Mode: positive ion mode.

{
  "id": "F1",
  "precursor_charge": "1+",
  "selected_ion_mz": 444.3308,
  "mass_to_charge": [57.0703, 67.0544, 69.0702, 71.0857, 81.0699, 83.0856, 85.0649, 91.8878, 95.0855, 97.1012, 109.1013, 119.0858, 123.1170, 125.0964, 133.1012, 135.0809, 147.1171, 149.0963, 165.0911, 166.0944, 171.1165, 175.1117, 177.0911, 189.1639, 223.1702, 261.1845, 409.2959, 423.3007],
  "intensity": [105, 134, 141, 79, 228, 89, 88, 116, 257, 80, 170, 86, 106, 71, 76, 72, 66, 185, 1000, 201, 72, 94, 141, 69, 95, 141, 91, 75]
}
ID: By mass alone: 171.1165 C13H15+, 149.0963 C10H13O+, 147.1171 C11H15+, 135.0809 C9H11O+, 133.1012 C10H13+, 125.0964 C8H13O+, 123.1170 C9H15+, 119.0858 C9H11+, 109.1013 C8H13+, 97.1012 C7H13+, 95.0855 C7H11+, 85.0649 C5H9O+, 83.0856 C6H11+, 81.0699 C6H9+, 71.0857 C5H11+, 69.0702 C5H9+, 67.0544 C5H7+, 57.0703 C4H9+. Candidate ion formulas, none certain: C24H46NO6+, score 0.28. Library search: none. Eluted at 5.1 min.

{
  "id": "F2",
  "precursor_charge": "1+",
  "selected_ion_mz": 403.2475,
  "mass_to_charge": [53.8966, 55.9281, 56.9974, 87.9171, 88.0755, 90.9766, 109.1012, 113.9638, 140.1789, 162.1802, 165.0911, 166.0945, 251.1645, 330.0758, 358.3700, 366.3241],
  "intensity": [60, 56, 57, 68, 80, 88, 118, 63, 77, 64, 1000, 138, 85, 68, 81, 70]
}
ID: Ion formula probably C24H35O5+. Eluted at 5.1 min.
Peak formulas, by exact mass: m/z 251.1645 C15H23O3+ | m/z 165.0911 C10H13O2+ | m/z 109.1012 C8H13+ | m/z 56.9974 C2HO2+

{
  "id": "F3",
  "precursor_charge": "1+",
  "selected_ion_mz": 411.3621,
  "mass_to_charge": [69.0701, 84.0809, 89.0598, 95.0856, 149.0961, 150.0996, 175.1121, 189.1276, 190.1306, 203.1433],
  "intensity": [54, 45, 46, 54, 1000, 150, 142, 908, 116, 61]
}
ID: Tentatively CC(C)=CCCC(C)CCCC(C)=CCCC1(C)CCc2cc(C)c(C)c(C)c2O1 or a related isomer (C29H46O, [M+H]+). Class: Prenol lipids. Eluted at 5.2 min.
Peak formulas, by exact mass: m/z 203.1433 C14H19O+ | m/z 189.1276 C13H17O+ | m/z 175.1121 C12H15O+ | m/z 149.0961 C10H13O+ | m/z 95.0856 C7H11+ | m/z 69.0701 C5H9+
Possible structures (probability): CC(C)=CCCC(C)CCCC(C)=CCCC1(C)CCc2cc(C)c(C)c(C)c2O1 as [M+H]+: 0.09 | CC(C)=CCCC(C)CCCC(C)CCCC1(C)CCc2c(C)c(O)c(C)c(C)c2O1 as [M+H-H2O]+: 0.06 | CC(C)=CCCC(C)CCCC(C)=CCCC1(C)CCc2c(C)cc(C)c(C)c2O1 as [M+H]+ (in silico): 0.03 | not listed: 0.82

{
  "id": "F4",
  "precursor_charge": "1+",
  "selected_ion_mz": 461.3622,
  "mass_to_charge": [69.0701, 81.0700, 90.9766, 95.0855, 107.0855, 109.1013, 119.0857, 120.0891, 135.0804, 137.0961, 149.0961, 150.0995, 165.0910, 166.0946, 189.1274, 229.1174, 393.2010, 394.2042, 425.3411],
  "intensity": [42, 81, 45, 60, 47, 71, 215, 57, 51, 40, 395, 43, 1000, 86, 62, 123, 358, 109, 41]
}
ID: Ion C29H49O4+, likely [M+H]+ of C29H48O4; structure open. Class: Prenol lipids. Eluted at 5.2 min.
Peak formulas, by exact mass: m/z 425.3411 C29H45O2+ (2 H2O lost) | m/z 189.1274 C13H17O+ | m/z 165.0910 C10H13O2+ | m/z 149.0961 C10H13O+ | m/z 137.0961 C9H13O+ | m/z 135.0804 C9H11O+ | m/z 119.0857 C9H11+ | m/z 109.1013 C8H13+ | m/z 107.0855 C8H11+ | m/z 95.0855 C7H11+ | m/z 81.0700 C6H9+ | m/z 69.0701 C5H9+
Possible structures for C29H48O4 [M+H]+ (probability): 13'-carboxy-alpha-tocopherol, Cc1c(C)c2c(c(C)c1O)CCC(C)(CCCC(C)CCCC(C)CCCC(C)C(=O)O)O2: 0.55 | not listed: 0.45

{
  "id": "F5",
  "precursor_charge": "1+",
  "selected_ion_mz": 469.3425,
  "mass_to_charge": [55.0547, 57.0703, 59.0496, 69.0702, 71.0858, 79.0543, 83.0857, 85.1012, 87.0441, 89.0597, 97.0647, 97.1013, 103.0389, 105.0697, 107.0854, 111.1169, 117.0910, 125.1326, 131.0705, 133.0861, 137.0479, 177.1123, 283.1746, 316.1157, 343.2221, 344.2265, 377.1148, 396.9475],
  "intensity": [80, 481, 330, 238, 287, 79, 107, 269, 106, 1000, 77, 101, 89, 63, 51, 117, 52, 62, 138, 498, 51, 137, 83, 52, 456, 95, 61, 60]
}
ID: By mass alone: 133.0861 C6H13O3+, 131.0705 C6H11O3+, 125.1326 C9H17+, 117.0910 C6H13O2+, 111.1169 C8H15+, 107.0854 C8H11+, 105.0697 C8H9+, 103.0389 C4H7O3+, 97.1013 C7H13+, 97.0647 C6H9O+, 89.0597 C4H9O2+, 87.0441 C4H7O2+, 85.1012 C6H13+, 83.0857 C6H11+, 79.0543 C6H7+, 71.0858 C5H11+, 69.0702 C5H9+, 59.0496 C3H7O+, 57.0703 C4H9+, 55.0547 C4H7+. Commonly read as 133.0861 (polyethylene glycol unit), 89.0597 (polyethylene glycol unit), though other structures fit. Formula: undetermined. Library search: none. Eluted at 5.6 min.
